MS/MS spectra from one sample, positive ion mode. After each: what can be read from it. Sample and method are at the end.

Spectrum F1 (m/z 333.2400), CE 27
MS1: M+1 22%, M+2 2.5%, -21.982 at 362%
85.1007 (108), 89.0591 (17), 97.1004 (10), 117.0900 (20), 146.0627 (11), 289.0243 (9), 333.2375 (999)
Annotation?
A weak lead: FA 18:2;O methyl ester, C19H34O3, [M+Na]+. Another ion of the same compound would help confirm this. Retention 271 s.
Peak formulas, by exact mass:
  m/z 85.1007 C6H13+
  m/z 97.1004 C7H13+
  m/z 117.0900 C6H13O2+
  m/z 333.2375 precursor

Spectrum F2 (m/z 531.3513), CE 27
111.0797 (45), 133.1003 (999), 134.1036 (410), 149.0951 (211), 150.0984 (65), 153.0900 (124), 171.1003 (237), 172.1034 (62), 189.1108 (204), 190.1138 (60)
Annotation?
Tentative composition C31H48NO6+. The selected precursor is its M+1 isotope peak. Retention 271 s.

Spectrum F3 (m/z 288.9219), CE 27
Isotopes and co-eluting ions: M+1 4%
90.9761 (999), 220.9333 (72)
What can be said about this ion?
Likely inorganic or metal-containing ion. Retention 271 s.

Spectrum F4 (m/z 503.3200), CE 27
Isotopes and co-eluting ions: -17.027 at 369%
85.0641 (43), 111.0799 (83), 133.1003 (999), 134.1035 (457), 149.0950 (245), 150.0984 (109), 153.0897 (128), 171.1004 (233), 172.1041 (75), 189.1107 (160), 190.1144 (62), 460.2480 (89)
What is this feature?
Likely CCCc1ccc(C2OC(C(O)CO)C3OC(c4ccc(CCC)cc4)OC(CCC)C3O2)cc1 (C29H40O6, [M+NH4]+). The selected precursor is its M+1 isotope peak. Retention 271 s.

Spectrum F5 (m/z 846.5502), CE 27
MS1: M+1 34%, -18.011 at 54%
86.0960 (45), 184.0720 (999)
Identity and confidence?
[M+H]+ of C44H80NO12P; a weak lead is CCC=CCC(O)C=CC1OC(O)CC(O)C1CC=CCCCC(=O)OC(COC(=O)CCCCCCCCCCCCCCC)COP(=O)([O-])OCC[N+](C)(C)C or something close to it. Retention 271 s.
Peak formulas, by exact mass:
  m/z 86.0960 C5H12N+
  m/z 184.0720 C5H15NO4P+

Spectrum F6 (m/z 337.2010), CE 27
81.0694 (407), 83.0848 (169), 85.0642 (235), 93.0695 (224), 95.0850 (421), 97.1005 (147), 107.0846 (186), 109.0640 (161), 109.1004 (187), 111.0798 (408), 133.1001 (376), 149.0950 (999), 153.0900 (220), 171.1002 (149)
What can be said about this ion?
C19H29O5+; most likely C19H28O5 as [M+H]+. No structure assigned. The spectrum may be mixed. Retention 271 s.
Peak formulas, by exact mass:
  m/z 81.0694 C6H9+
  m/z 83.0848 C6H11+
  m/z 85.0642 C5H9O+
  m/z 93.0695 C7H9+
  m/z 95.0850 C7H11+
  m/z 97.1005 C7H13+
  m/z 107.0846 C8H11+
  m/z 109.0640 C7H9O+
  m/z 109.1004 C8H13+
  m/z 111.0798 C7H11O+
  m/z 133.1001 C10H13+
  m/z 149.0950 C10H13O+ loss of C9H16O4
  m/z 153.0900 C9H13O2+ loss of C10H16O3
  m/z 171.1002 C9H15O3+ loss of C10H14O2

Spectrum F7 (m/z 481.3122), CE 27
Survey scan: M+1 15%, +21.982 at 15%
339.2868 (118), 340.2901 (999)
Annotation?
Ion formula C23H47NO7P+; adduct and structure open. The selected precursor is its M+1 isotope peak. Retention 271 s.

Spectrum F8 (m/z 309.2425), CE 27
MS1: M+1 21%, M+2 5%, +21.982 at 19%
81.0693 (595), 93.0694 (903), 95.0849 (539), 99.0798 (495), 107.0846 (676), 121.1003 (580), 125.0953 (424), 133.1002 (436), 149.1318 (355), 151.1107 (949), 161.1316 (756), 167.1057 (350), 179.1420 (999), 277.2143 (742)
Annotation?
Probably FA 18:3;O methyl ester, C19H32O3, as [M+H]+. Retention 271 s.
Peak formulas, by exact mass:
  m/z 81.0693 C6H9+
  m/z 93.0694 C7H9+
  m/z 95.0849 C7H11+
  m/z 99.0798 C6H11O+
  m/z 107.0846 C8H11+
  m/z 121.1003 C9H13+ loss of C10H20O3
  m/z 125.0953 C8H13O+ loss of C11H20O2
  m/z 133.1002 C10H13+ loss of C9H20O3
  m/z 149.1318 C11H17+ loss of C8H16O3
  m/z 151.1107 C10H15O+ loss of C9H18O2
  m/z 161.1316 C12H17+ loss of C7H16O3
  m/z 167.1057 C10H15O2+ loss of C9H18O
  m/z 179.1420 C12H19O+ loss of C7H14O2
  m/z 277.2143 C18H29O2+ loss of CH4O

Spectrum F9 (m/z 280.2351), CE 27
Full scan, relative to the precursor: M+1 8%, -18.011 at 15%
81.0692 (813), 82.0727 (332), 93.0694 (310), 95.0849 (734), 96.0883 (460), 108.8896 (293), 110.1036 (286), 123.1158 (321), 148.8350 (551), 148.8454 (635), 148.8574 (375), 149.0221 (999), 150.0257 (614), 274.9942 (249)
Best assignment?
Tentative composition C18H31O2+. The selected precursor is its M+1 isotope peak. Retention 272 s.

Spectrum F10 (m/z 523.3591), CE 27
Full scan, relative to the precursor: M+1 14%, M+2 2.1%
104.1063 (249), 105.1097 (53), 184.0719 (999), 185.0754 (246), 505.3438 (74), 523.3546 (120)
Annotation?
Ion formula C26H53NO7P+; adduct and structure open. Class: Glycerophospholipids. The selected precursor is its M+1 isotope peak. Retention 272 s.

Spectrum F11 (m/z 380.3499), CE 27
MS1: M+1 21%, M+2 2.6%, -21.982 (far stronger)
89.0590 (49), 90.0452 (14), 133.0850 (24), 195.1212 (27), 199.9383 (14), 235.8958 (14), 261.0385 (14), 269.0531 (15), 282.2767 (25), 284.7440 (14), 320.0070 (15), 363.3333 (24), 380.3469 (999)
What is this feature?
Ion formula C22H47NNaO2+; adduct and structure open. Another ion of the same compound would help confirm this. Retention 273 s.

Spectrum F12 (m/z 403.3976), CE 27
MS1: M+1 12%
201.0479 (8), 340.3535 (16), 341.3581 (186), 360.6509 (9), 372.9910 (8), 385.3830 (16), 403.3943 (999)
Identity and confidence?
Ion formula C24H52NO3+; adduct and structure open. The selected precursor is its M+1 isotope peak. Retention 273 s.

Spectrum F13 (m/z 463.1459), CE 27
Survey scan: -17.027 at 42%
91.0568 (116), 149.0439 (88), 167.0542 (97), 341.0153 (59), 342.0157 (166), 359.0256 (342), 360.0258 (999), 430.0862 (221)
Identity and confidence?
Likely siloxane background ion. Retention 273 s.

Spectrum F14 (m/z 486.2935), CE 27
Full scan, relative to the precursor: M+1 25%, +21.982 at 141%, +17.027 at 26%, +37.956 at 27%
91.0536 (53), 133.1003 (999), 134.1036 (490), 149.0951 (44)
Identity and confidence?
[M+H]+ of C29H40O6; best candidate, uncertain: CCCc1ccc(C2OC(C(O)CO)C3OC(c4ccc(CCC)cc4)OC(CCC)C3O2)cc1. The selected precursor is its M+1 isotope peak. Retention 274 s.

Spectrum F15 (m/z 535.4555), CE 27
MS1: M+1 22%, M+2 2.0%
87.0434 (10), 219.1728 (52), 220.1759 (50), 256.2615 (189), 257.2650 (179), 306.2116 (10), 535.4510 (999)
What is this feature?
Tentative composition C33H60NO4+. The selected precursor is its M+1 isotope peak. Retention 274 s.

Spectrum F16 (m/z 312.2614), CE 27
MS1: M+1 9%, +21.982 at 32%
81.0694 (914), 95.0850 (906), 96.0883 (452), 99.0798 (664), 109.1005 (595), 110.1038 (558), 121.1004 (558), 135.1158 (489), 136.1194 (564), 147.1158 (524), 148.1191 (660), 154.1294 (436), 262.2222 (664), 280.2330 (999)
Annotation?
Ion formula C19H35O3+; adduct and structure open. The selected precursor is its M+1 isotope peak. Retention 274 s.

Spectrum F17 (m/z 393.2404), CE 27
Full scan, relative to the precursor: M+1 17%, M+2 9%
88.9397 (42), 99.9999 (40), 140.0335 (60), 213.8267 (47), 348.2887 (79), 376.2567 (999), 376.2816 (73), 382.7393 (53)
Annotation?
Ion formula C21H38KO4+; adduct and structure open. Another ion of the same compound would help confirm this. Some main peaks are unassigned, so the spectrum may be mixed. Retention 275 s.

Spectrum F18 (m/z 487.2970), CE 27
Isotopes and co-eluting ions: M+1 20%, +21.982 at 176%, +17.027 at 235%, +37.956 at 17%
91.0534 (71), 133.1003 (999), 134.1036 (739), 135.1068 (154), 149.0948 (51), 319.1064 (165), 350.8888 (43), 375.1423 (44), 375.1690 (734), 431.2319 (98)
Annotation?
Ion formula C29H41O6+; adduct and structure open. The selected precursor is its M+2 isotope peak. Retention 275 s.

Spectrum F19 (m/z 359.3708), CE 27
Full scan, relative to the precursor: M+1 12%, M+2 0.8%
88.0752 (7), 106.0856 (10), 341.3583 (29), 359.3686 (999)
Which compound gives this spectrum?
Tentative composition C22H48NO2+. The selected precursor is its M+1 isotope peak. Retention 276 s.

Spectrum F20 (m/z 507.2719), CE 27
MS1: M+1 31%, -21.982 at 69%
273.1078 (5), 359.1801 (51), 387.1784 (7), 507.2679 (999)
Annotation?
[M+Na]+ of C29H40O6; best candidate, uncertain: CCCc1ccc(C2OC(C(O)CO)C3OC(c4ccc(CCC)cc4)OC(CCC)C3O2)cc1. Retention 276 s.
Peak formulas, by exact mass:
  m/z 273.1078 C14H18NaO4+
  m/z 359.1801 C19H28NaO5+ loss of C10H12O
  m/z 387.1784 C22H27O6+ loss of C7H13Na
  m/z 507.2679 precursor
Ranked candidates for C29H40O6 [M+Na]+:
  55% CCCc1ccc(C2OC(C(O)CO)C3OC(c4ccc(CCC)cc4)OC(CCC)C3O2)cc1
  45% none of these

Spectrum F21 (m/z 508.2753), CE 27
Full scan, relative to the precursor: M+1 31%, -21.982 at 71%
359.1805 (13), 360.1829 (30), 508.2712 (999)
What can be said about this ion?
[M+Na]+ of C29H40O6; best candidate, uncertain: CCCc1ccc(C2OC(C(O)CO)C3OC(c4ccc(CCC)cc4)OC(CCC)C3O2)cc1. The selected precursor is its M+1 isotope peak. Retention 276 s.

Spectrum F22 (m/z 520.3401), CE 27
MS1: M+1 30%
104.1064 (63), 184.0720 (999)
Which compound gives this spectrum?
C26H51NO7P+; most likely C26H50NO7P as [M+H]+. No structure assigned. Class: Glycerophospholipids. Retention 276 s.
Peak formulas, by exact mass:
  m/z 104.1064 C5H14NO+
  m/z 184.0720 C5H15NO4P+

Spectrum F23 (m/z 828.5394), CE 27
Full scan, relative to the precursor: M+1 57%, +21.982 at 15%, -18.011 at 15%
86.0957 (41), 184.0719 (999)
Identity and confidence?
[M+H]+ of C44H78NO11P; a weak lead is CCCCCC=CCC1C(=CC2OC2CCCC(=O)OC(COC(=O)CCCCCCCCCCCCCCC)COP(=O)([O-])OCC[N+](C)(C)C)C(=O)CC1O or something close to it. Retention 277 s.
Peak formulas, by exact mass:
  m/z 86.0957 C5H12N+
  m/z 184.0719 C5H15NO4P+
Ranked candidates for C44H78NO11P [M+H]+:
  42% CCCCCC=CCC1C(=CC2OC2CCCC(=O)OC(COC(=O)CCCCCCCCCCCCCCC)COP(=O)([O-])OCC[N+](C)(C)C)C(=O)CC1O
  4% CCCCCCC=CCCCCCCCC(=O)OCC(COP(=O)([O-])OCC[N+](C)(C)C)OC(=O)CCCC=CCC1C(O)CC(=O)C1C=CC(O)CCCCC
  4% CCCCCCC=CCCCCCCCC(=O)OC(COC(=O)CCCC=CCC1C(O)CC(=O)C1C=CC(O)CCCCC)COP(=O)([O-])OCC[N+](C)(C)C
  50% none of these

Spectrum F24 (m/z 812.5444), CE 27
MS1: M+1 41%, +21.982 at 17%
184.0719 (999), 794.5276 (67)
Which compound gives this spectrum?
Probably PC 36:5;O2, C44H78NO10P, as [M+H]+. Retention 278 s.
Peak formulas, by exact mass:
  m/z 184.0719 C5H15NO4P+
  m/z 794.5276 C44H77NO9P+ loss of H2O

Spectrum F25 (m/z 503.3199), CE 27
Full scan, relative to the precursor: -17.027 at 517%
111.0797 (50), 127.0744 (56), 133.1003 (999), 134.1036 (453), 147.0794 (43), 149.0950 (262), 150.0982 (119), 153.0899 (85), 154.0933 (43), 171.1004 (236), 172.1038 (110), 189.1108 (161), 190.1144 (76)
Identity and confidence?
Likely CCCc1ccc(C2OC(C(O)CO)C3OC(c4ccc(CCC)cc4)OC(CCC)C3O2)cc1 (C29H40O6, [M+NH4]+). Class: Benzene and substituted derivatives. The selected precursor is its M+1 isotope peak. Retention 278 s.

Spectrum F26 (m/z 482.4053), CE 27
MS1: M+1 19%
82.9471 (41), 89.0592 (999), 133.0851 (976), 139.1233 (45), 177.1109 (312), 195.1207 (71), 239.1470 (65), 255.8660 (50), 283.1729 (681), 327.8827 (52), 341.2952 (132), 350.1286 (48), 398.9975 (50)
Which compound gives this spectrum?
C25H56NO7+; most likely C25H52O7 as [M+NH4]+. No structure assigned. Class: Organooxygen compounds. Retention 279 s.
Peak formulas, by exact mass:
  m/z 195.1207 C8H19O5+
  m/z 239.1470 C10H23O6+
  m/z 283.1729 C12H27O7+ loss of C13H29N
Ranked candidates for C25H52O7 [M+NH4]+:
  27% CCCCCCCCCCCCCOCCOCCOCCOCCOCCOCCO
  8% CCCCCCCCCCCC(C)OCCOCCOCCOCCOCCOCCO (in silico)
  65% none of these

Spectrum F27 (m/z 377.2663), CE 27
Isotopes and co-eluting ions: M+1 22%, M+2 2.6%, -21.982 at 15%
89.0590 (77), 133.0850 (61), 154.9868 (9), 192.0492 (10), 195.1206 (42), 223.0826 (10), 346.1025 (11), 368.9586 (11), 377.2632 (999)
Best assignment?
Probably MG 18:2, C21H38O4, as [M+Na]+. Another ion of the same compound would help confirm this. Retention 279 s.

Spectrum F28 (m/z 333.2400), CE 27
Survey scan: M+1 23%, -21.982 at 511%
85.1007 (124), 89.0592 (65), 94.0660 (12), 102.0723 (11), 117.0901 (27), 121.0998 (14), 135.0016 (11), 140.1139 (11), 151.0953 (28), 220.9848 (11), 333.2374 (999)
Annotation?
A weak lead: FA 18:2;O methyl ester, C19H34O3, [M+Na]+. Another ion of the same compound would help confirm this. Retention 279 s.
Peak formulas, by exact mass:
  m/z 85.1007 C6H13+
  m/z 117.0901 C6H13O2+
  m/z 121.0998 C9H13+
  m/z 333.2374 precursor

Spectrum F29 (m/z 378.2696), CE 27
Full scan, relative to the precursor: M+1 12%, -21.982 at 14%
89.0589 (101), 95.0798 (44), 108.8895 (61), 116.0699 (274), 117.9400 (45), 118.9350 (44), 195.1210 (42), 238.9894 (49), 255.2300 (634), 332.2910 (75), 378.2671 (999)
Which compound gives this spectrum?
Small ions: 116.0699 C5H10NO2+, 89.0589 C4H9O2+. Retention 280 s.

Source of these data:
Organism: Helicoverpa armigera
Instrument: Thermo Fusion Tribrid Orbitrap
Treatment: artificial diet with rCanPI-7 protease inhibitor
Material: whole larvae
Time: late response (48 h)
Method: positive mode
Medium: artificial diet
Sample: chromatography: Reversed phase; ACQUITY UPLC HSS T3 (100 x 2.1mm,1.8um)
Project: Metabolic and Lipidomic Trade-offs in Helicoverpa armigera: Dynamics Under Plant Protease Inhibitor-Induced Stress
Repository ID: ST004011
